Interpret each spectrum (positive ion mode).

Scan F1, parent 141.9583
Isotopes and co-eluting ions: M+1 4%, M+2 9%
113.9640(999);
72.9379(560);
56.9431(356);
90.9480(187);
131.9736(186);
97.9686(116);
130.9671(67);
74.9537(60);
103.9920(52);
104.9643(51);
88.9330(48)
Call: Likely inorganic or metal-containing ion. (p = 0.80). It comes off at 905 s. Energy setting: 30.

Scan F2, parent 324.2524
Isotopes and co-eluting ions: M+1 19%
107.0500(999) = C7H7O+;
108.0529(531);
95.0862(370) = C7H11+;
89.0604(314);
223.0760(306);
97.0291(300) = C5H5O2+;
135.0802(294) = C9H11O+;
209.1172(290) = C12H17O3+;
233.0593(228);
109.1024(227) = C8H13+;
69.0706(225) = C5H9+;
57.0708(223) = C4H9+;
123.0815(205) = C8H11O+;
119.0864(190) = C9H11+;
237.1137(185);
83.0868(181);
81.0706(180) = C6H9+;
218.0740(166);
263.8600(155);
71.0862(148) = C5H11+;
121.1010(147) = C9H13+;
111.0809(145) = C7H11O+;
270.2882(145);
251.0717(143);
67.0551(143) = C5H7+
Call: Ion C19H34NO3+, likely [M+NH4]+ of C19H30O3; structure open. (p = 0.84). It comes off at 905 s. Energy setting: 30.

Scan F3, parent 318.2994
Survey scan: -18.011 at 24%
318.3017(999) = C18H40NO3+ precursor;
270.2796(208) = C17H36NO+;
155.0598(123);
122.0813(73) = C4H12NO3+;
191.0154(56);
74.0606(44) = C3H8NO+;
103.0549(36);
58.0659(34) = C3H8N+;
145.0648(33);
97.0653(22) = C6H9O+;
71.0862(21) = C5H11+;
57.0708(20) = C4H9+;
242.2122(19);
83.0861(19) = C6H11+;
69.0706(18) = C5H9+;
56.0506(18) = C3H6N+;
109.1013(17) = C8H13+;
99.0452(16) = C5H7O2+;
85.1017(14) = C6H13+;
88.0762(13) = C4H10NO+;
300.2905(13) = C18H38NO2+;
118.0870(12) = C5H12NO2+;
271.2813(11);
111.1175(11) = C8H15+;
133.1024(11) = C10H13+;
123.1165(11) = C9H15+;
67.0551(10) = C5H7+;
157.0850(10);
81.0706(9) = C6H9+;
107.0858(9) = C8H11+;
95.0862(9) = C7H11+;
125.0594(8)
Call: Ion formula probably C18H40NO3+. (p = 0.77). It comes off at 905 s. Energy setting: 30.
Structure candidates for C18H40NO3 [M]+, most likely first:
- CCCCCCCCCCCCCC[N+](O)(CCO)CCO (in silico), p=0.09
- CCCCCCCCCCCCCC[N+](CO)(CO)CCO (in silico), p=0.03
- none of these, p=0.88

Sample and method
Organism or sample type: Homo sapiens
MS platform: Agilent 6545 QTOF
Material: breast cancer cells
Extract: 80% methanol
Genotype: control (empty vector)
Strain: MDA-MB-231
This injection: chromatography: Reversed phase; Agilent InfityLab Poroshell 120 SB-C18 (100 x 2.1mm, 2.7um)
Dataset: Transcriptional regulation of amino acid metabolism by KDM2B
